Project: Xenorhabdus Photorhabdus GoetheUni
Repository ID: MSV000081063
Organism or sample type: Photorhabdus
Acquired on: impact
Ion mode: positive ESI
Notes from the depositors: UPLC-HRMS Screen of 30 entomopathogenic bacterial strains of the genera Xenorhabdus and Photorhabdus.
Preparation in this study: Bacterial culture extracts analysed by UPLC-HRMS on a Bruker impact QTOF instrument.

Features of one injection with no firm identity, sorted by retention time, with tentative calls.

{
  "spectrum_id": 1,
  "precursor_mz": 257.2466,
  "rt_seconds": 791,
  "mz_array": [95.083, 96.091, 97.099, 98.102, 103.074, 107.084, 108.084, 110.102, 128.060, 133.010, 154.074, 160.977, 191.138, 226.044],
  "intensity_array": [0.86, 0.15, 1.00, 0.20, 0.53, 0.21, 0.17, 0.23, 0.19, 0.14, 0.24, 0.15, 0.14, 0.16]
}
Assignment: A weak lead: FA 15:0 methyl ester, C16H32O2, [M+H]+.
Peak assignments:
m/z 95.083 C7H11+ (loss of C9H22O2)
m/z 97.099 C7H13+ (loss of C9H20O2)
m/z 103.074 C5H11O2+ (loss of C11H22)
m/z 107.084 C8H11+ (loss of C8H22O2)

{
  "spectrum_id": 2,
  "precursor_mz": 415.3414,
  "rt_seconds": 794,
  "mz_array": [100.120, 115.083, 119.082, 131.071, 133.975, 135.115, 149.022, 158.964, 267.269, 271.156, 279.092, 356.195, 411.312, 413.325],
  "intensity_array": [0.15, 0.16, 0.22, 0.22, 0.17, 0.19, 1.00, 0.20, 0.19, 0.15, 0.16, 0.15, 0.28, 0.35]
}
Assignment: Best ion formula, uncertain: C24H47O5+. A better scan would help confirm this. Some main peaks are unassigned, so the spectrum may be mixed.

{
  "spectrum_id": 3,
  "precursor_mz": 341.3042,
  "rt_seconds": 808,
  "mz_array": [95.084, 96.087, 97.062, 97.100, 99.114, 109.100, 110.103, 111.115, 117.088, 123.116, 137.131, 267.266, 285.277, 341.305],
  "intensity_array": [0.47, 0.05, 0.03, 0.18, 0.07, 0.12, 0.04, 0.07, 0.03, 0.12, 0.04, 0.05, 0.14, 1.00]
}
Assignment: Best ion formula, uncertain: C21H41O3+.
Peak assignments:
m/z 95.084 C7H11+
m/z 97.062 C6H9O+
m/z 97.100 C7H13+
m/z 99.114 C7H15+
m/z 109.100 C8H13+
m/z 111.115 C8H15+
m/z 123.116 C9H15+
m/z 137.131 C10H17+
m/z 267.266 C18H35O+ (loss of C3H6O2)
m/z 285.277 C18H37O2+ (loss of C3H4O)
m/z 341.305 precursor

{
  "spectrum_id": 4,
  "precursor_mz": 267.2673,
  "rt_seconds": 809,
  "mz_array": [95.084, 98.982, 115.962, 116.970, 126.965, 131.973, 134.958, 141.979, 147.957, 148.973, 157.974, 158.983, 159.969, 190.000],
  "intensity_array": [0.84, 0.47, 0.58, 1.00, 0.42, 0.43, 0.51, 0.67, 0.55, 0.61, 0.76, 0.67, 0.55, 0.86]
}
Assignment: Best ion formula, uncertain: C18H35O+. A better scan would help confirm this. Some main peaks are unassigned, so the spectrum may be mixed.

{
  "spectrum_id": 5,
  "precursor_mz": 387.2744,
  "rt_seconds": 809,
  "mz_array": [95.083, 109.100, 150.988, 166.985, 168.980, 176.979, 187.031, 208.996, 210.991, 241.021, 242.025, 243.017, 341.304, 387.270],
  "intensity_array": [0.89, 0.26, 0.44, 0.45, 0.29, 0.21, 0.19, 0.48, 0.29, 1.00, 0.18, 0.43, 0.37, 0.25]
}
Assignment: Not annotated.

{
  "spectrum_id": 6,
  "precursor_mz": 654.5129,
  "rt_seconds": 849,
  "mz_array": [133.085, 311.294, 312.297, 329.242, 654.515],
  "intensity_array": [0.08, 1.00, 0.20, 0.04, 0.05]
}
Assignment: Likely CCCCCCCCCCCCCCCCCC(=O)OCCOCCOCCOCCOCCOCCOCCOCCO or a close isomer (C34H68O10, [M+NH4]+). Likely class: Fatty Acyls.
Chance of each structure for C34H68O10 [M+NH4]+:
73% CCCCCCCCCCCCCCCCCC(=O)OCCOCCOCCOCCOCCOCCOCCOCCO
27% not listed
Peak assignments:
m/z 311.294 C20H39O2+
m/z 329.242 C22H33O2+
m/z 654.515 precursor

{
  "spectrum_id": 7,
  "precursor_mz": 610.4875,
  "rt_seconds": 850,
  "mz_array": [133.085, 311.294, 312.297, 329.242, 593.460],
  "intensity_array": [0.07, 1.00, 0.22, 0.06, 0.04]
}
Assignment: Tentatively CCCCCCCCCCCCCCCCCC(=O)OCCOCCOCCOCCOCCOCCOCCO or a related isomer (C32H64O9, [M+NH4]+). Likely class: Fatty Acyls.
Chance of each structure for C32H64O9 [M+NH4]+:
58% CCCCCCCCCCCCCCCCCC(=O)OCCOCCOCCOCCOCCOCCOCCO
42% not listed
Peak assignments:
m/z 311.294 C20H39O2+
m/z 329.242 C22H33O2+
m/z 593.460 C32H65O9+ (loss of NH3)

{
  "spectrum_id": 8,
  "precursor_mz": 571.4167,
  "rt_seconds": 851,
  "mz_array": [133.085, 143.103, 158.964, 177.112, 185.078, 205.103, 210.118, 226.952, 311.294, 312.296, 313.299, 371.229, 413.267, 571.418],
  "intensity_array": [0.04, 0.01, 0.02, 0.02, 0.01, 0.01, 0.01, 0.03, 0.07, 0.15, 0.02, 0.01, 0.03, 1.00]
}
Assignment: Ion C30H60NaO8+, likely [M+Na]+ of C30H60O8; structure open.
Chance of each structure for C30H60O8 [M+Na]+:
34% CCCCCCCCCCCCCCCCCC(=O)OCCOCCOCCOCCOCCOCCO
66% not listed
Peak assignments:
m/z 205.103 C9H17O5+
m/z 311.294 C20H39O2+
m/z 571.418 precursor

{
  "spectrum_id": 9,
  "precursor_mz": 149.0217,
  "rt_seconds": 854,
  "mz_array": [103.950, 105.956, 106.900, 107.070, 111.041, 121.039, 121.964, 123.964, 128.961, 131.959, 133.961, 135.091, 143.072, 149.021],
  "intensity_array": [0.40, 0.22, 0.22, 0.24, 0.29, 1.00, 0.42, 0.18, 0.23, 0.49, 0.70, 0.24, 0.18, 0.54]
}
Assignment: Best ion formula, uncertain: C8H5O3+. A better scan would help confirm this. Some main peaks are unassigned, so the spectrum may be mixed.

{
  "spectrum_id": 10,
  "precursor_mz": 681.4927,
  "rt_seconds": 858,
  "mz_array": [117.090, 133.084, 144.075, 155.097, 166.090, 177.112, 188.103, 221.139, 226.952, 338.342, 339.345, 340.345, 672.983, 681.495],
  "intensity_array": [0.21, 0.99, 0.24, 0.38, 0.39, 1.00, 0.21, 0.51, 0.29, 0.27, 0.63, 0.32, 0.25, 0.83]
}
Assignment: Not annotated.

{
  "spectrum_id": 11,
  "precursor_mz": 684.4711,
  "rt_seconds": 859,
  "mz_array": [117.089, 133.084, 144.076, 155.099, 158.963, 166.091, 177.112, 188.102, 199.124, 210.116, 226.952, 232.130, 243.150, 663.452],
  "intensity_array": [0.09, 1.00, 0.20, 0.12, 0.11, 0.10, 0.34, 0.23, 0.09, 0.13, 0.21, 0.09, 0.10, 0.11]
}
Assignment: Not annotated.

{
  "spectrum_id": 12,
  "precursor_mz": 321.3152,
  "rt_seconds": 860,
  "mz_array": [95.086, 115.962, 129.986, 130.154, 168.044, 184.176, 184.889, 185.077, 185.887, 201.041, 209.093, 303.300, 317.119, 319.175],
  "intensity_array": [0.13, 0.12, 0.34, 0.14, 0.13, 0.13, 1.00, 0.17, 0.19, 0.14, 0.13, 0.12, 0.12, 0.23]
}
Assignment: Best ion formula, uncertain: C22H41O+. A better scan would help confirm this. Some main peaks are unassigned, so the spectrum may be mixed.

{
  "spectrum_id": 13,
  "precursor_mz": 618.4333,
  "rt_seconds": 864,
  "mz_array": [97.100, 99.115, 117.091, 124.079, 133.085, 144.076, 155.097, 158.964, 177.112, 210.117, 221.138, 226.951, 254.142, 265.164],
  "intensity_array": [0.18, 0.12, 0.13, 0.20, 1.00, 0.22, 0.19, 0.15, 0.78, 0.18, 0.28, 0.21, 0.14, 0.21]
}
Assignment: Low-mass fragments fit 99.115 C7H15+, 97.100 C7H13+.

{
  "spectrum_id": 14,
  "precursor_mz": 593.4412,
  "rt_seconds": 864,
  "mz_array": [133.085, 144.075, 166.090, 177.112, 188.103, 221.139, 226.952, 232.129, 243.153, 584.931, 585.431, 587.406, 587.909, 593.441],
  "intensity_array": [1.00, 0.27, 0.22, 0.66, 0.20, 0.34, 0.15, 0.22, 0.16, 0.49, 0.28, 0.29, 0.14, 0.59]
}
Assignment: Not annotated.

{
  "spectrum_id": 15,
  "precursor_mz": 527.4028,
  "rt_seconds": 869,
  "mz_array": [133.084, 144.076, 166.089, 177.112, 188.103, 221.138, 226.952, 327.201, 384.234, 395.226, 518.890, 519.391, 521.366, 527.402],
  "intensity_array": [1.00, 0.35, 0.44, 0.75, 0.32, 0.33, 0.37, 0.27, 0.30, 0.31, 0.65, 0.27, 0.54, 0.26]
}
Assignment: No annotation.

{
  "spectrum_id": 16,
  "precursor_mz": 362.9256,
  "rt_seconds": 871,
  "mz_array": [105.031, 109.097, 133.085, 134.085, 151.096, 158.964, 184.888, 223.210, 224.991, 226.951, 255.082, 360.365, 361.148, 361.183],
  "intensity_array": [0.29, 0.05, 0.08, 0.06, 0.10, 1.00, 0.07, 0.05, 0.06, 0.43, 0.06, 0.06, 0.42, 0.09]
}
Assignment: Reads as inorganic or metal-containing ion. A better scan would help confirm this.

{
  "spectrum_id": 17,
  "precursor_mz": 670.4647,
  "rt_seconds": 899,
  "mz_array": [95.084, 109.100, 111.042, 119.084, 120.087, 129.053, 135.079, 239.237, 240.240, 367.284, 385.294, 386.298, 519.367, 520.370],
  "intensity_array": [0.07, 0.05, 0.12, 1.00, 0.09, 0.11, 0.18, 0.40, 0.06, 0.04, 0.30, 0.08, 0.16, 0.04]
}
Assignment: Best ion formula, uncertain: C40H64NO7+.
Peak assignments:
m/z 95.084 C7H11+
m/z 109.100 C8H13+
m/z 111.042 C6H7O2+
m/z 119.084 C9H11+
m/z 129.053 C6H9O3+
m/z 135.079 C9H11O+
m/z 239.237 C16H31O+
m/z 519.367 C31H51O6+ (loss of C9H13NO)

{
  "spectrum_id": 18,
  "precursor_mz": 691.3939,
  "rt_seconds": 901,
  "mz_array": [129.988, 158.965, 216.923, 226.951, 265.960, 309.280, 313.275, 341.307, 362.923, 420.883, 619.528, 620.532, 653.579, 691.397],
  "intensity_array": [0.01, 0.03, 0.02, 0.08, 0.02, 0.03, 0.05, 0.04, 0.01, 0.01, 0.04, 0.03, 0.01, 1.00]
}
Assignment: Best ion formula, uncertain: C40H60KO7+. Another ion of the same compound would help confirm this.
